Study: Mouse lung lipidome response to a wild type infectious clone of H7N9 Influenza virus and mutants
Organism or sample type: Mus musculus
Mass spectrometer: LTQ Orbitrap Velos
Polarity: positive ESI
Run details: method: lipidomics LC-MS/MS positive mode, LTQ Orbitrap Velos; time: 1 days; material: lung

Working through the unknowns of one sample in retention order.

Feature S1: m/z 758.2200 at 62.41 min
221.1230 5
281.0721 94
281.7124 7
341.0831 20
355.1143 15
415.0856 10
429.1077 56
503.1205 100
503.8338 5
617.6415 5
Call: Reads as siloxane background ion. A better scan would help confirm this.

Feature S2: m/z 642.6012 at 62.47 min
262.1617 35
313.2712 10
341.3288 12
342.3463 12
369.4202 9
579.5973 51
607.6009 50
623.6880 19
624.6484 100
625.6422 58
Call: Ion formula probably C39H80NO5+. Much of the strong signal is not assigned to this ion.

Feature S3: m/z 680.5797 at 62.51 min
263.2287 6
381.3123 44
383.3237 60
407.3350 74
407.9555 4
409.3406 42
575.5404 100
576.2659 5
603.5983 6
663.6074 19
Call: Ion formula probably C41H78NO6+.
Peak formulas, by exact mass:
- 575.5404 = C38H71O3+
- 407.3350 = C22H47O6+

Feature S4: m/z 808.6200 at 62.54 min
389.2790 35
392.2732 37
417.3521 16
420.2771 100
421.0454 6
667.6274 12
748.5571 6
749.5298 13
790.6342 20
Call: Ion formula probably C47H87NO7P+. A better scan would help confirm this.
Peak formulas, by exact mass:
- 420.2771 = C25H41O3P+•
- 417.3521 = C31H45+

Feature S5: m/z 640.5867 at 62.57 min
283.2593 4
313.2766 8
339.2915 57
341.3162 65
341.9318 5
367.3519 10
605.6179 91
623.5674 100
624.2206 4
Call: Composition C39H78NO5+; not identified further. Much of the strong signal is not assigned to this ion.

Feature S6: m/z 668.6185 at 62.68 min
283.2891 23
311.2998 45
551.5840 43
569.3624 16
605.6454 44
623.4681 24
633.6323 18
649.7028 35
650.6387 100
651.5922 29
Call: Ion formula probably C41H82NO5+. Much of the strong signal is not assigned to this ion.

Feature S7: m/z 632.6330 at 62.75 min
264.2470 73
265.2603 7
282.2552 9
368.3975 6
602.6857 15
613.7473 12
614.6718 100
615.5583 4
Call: Composition C42H82NO2+; not identified further. A better scan would help confirm this. Much of the strong signal is not assigned to this ion.

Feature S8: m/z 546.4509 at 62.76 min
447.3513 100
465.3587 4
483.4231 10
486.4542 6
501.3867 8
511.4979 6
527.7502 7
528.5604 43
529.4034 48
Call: Ion formula probably C34H60NO4+.

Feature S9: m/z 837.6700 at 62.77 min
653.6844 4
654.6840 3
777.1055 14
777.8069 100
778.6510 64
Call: Ion formula probably C47H93N2NaO6P+. What was isolated is the M+2 isotope of that ion.

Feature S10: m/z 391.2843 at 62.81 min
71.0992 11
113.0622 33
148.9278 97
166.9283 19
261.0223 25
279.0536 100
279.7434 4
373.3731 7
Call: Ion formula probably C24H39O4+. A better scan would help confirm this. Much of the strong signal is not assigned to this ion.

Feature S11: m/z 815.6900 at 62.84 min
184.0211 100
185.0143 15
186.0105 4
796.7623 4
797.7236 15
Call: Ion formula probably C47H94N2O6P+. What was isolated is the M+2 isotope of that ion.

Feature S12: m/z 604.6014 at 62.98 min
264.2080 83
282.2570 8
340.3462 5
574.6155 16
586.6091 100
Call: Composition C40H78NO2+; not identified further. A better scan would help confirm this. Much of the strong signal is not assigned to this ion.

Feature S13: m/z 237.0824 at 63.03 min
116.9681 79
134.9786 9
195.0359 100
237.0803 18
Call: Likely calcium adduct ion: CaC8H21O3S+.

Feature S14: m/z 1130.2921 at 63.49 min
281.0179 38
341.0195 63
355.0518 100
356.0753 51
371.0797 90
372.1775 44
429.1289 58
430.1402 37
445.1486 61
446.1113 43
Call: Reads as siloxane background ion. A better scan would help confirm this.

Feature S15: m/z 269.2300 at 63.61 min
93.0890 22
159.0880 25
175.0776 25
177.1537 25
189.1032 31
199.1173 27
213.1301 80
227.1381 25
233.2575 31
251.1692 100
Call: Not annotated.

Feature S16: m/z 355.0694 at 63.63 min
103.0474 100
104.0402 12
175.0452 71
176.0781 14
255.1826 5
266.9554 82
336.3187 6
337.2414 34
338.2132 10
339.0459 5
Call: Reads as siloxane background ion. A better scan would help confirm this.

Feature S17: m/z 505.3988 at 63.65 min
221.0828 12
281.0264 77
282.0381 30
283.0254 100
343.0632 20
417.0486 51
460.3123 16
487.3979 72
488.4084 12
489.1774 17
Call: Reads as siloxane background ion. A better scan would help confirm this.

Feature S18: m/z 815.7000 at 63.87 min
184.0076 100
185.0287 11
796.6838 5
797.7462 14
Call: Composition C47H96N2O6P+; not identified further. A better scan would help confirm this.

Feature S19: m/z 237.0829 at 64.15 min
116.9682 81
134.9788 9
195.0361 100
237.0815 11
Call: Likely calcium adduct ion: CaC8H21O3S+.

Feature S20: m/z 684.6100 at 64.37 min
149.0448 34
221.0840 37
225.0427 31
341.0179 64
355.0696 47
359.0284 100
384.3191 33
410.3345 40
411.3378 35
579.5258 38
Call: No annotation.

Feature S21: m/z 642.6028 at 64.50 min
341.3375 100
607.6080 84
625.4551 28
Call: Ion formula probably C39H80NO5+. Much of the strong signal is not assigned to this ion.

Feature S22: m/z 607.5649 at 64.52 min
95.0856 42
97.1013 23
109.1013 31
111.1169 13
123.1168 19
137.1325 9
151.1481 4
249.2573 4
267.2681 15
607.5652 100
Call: Composition C39H75O4+; not identified further. Class: Glycerolipids.
Peak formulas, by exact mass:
- 607.5652 = C39H75O4+ precursor
- 267.2681 = C18H35O+
- 249.2573 = C18H33+
- 151.1481 = C11H19+
- 137.1325 = C10H17+
- 123.1168 = C9H15+
- 111.1169 = C8H15+
- 109.1013 = C8H13+
- 97.1013 = C7H13+
- 95.0856 = C7H11+

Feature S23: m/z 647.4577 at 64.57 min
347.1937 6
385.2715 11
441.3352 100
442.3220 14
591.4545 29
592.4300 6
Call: Ion formula probably C42H64O3P+. A better scan would help confirm this.

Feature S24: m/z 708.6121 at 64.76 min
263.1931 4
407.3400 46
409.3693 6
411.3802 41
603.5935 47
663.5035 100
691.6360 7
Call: Composition C43H82NO6+; not identified further. A better scan would help confirm this.

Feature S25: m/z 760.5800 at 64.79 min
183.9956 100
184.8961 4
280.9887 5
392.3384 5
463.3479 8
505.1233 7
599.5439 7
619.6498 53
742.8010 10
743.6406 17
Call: Tentatively the lipid PC 34:1 (C42H82NO8P, [M+H]+). A better scan would help confirm this.
Peak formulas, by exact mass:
- 392.3384 = C21H46NO5+

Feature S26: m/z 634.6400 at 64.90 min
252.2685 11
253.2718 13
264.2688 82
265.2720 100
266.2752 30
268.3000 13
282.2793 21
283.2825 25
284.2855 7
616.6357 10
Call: Composition C42H82NO2+; not identified further. What was isolated is the M+2 isotope of that ion.

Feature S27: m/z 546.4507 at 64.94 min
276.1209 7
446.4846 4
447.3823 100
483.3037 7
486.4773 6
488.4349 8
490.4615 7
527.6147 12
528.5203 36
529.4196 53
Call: Ion formula probably C34H60NO4+.

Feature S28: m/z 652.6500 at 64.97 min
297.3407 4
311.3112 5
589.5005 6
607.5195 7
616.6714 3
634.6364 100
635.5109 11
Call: Ion formula probably C42H84NO3+. What was isolated is the M+2 isotope of that ion.

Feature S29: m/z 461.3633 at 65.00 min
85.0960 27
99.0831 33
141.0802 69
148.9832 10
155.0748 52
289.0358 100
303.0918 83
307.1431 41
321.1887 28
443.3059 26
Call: Composition C29H49O4+; not identified further. A better scan would help confirm this. Much of the strong signal is not assigned to this ion.

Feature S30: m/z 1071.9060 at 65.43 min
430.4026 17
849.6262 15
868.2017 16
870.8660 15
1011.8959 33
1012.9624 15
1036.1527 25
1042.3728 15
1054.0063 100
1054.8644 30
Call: Ion formula probably C72H120NaO4+. Another ion of the same compound would help confirm this.
